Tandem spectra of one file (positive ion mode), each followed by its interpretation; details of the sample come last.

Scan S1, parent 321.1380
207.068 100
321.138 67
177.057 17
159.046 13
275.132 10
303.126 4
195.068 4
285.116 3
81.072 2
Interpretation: Unknown. Observed at 5.6 min.

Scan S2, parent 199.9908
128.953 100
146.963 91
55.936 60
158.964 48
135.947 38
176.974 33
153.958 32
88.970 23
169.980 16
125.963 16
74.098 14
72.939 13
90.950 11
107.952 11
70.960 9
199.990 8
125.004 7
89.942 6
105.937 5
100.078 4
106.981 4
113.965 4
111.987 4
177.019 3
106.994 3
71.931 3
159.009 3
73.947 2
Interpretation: Likely inorganic or metal-containing ion. Observed at 6.2 min.

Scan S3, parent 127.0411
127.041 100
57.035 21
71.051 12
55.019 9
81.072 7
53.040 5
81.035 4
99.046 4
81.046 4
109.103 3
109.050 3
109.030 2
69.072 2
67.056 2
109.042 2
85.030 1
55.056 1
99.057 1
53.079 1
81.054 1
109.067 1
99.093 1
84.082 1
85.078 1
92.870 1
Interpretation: Mass differences fit H2O to 109.030, CO to 99.046, CH2O2 to 81.035, C2H2O3 to 53.040. Observed at 5.7 min.

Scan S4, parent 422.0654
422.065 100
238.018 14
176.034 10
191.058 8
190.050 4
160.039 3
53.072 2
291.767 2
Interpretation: Ranked ion formulas (unconfirmed): C17H16N3O8S+ (score 0.87, explains 84%). If right, neutral C17H15N3O8S, [M+H]+. Under C17H16N3O8S+: main product ions: 238.018 C10H8NO4S+, 190.050 C10H8NO3+, 176.034 C9H6NO3+, 160.039 C9H6NO2+. Observed at 5.7 min.

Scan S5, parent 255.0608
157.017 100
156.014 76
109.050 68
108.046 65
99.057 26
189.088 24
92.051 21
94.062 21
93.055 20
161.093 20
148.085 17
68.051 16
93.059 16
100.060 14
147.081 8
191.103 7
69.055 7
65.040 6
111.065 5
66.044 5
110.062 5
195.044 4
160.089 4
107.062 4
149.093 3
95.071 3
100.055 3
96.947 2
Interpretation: Low-mass fragments fit 109.050 C3H9O4+. Observed at 5.8 min.

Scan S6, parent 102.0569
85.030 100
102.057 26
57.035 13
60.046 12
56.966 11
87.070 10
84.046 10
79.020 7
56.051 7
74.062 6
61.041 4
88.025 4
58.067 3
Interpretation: Mass differences fit NH3 to 85.030, H2O to 84.046, C2H2O to 60.046, CH3NO to 57.035. Observed at 6.2 min.

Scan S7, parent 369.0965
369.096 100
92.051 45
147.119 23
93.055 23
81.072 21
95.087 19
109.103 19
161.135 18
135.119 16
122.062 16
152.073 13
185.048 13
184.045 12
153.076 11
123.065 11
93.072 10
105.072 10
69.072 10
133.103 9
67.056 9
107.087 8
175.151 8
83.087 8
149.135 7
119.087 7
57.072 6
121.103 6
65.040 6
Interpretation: Low-mass fragments fit 153.076 C5H13O5+, 123.065 C4H11O4+, 93.055 C3H9O3+. Observed at 5.7 min.

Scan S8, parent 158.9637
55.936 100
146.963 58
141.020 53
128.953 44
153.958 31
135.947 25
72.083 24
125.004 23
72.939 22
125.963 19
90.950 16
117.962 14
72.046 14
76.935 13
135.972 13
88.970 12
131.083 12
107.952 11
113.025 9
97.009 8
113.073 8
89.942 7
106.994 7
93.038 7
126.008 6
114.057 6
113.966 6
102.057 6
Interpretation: Likely inorganic or metal-containing ion. Observed at 6.2 min.

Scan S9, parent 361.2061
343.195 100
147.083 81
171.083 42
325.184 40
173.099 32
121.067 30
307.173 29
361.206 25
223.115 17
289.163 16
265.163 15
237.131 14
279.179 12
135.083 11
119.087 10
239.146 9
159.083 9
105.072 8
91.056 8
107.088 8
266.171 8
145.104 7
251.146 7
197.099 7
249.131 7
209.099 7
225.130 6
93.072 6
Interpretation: Ranked ion formulas (unconfirmed): C19H29N4OS+ (score 0.31, explains 74%). Observed at 5.9 min.

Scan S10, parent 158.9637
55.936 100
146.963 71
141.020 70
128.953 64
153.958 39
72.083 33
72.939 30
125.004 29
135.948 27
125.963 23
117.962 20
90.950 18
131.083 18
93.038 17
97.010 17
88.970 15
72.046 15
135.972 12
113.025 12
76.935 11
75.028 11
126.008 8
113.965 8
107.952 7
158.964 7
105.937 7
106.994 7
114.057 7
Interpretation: Likely inorganic or metal-containing ion. Observed at 5.7 min.

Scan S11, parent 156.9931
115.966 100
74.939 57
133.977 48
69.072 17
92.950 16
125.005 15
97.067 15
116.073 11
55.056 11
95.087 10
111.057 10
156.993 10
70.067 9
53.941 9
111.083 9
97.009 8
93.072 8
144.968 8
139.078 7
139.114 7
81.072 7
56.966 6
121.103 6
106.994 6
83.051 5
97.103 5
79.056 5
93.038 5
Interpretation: Likely inorganic or metal-containing ion. Observed at 5.6 min.

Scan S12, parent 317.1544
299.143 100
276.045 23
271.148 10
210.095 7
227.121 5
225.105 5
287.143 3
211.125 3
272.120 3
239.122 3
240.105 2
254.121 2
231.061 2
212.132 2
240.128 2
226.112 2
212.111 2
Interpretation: Ranked ion formulas (unconfirmed): C22H21O2+ (score 0.68, explains 32%). If right, neutral C22H20O2, [M+H]+. Observed at 6.1 min.

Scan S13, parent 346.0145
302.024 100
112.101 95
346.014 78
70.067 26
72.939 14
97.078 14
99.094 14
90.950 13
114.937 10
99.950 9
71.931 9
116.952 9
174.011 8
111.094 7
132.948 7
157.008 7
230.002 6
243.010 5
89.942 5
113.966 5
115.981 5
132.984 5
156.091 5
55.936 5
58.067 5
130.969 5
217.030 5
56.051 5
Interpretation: Likely calcium adduct ion: CaC15H13NO4Cl+. Observed at 6.1 min.

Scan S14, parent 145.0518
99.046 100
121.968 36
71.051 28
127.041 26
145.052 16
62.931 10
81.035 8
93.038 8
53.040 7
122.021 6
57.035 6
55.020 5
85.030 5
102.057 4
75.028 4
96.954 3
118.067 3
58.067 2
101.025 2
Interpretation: Mass differences fit H2O to 127.041, CH2O2 to 99.046, C2H2O3 to 71.051. Observed at 6.2 min.

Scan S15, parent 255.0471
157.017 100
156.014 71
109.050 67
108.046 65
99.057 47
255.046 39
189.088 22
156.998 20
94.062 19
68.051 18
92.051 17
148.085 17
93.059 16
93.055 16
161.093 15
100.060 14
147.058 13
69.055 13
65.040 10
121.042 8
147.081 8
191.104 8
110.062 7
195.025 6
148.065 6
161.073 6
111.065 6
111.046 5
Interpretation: Low-mass fragments fit 109.050 C3H9O4+, 93.055 C3H9O3+. Observed at 5.9 min.

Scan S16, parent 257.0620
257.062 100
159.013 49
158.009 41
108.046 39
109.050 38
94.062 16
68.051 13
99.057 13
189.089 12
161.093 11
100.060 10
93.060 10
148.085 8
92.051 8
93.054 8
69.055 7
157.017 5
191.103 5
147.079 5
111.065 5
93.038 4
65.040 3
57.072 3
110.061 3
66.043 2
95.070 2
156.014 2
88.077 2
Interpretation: Low-mass fragments fit 109.050 C3H9O4+. Observed at 5.8 min.

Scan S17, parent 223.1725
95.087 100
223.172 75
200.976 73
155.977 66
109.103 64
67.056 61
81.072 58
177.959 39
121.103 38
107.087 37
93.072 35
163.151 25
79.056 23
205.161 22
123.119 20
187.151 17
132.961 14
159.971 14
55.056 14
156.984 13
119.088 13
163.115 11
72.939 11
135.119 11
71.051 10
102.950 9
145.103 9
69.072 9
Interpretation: Mass differences fit 2 H2O to 187.151, C2H4O2 to 163.151. Observed at 6.3 min.

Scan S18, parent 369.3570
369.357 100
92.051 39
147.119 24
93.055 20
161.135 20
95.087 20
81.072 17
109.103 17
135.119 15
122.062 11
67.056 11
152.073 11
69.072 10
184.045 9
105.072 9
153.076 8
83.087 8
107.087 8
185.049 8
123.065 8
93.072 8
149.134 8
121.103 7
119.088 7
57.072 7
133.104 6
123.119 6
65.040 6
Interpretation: Low-mass fragments fit 153.076 C5H13O5+, 123.065 C4H11O4+, 93.055 C3H9O3+. Observed at 5.6 min.

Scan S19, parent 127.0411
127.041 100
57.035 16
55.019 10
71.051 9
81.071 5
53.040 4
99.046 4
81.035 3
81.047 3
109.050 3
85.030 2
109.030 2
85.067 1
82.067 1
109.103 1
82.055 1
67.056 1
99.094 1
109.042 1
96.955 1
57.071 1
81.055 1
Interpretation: Mass differences fit CO to 99.046, C2H2O to 85.030, CH2O2 to 81.035, C2H2O3 to 53.040. Observed at 6.2 min.

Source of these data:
Organism or sample type: Homo sapiens
Study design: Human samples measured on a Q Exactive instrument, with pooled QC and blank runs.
Method: Q Exactive
Project: data grenoble-08-06-2020-blabla
Repository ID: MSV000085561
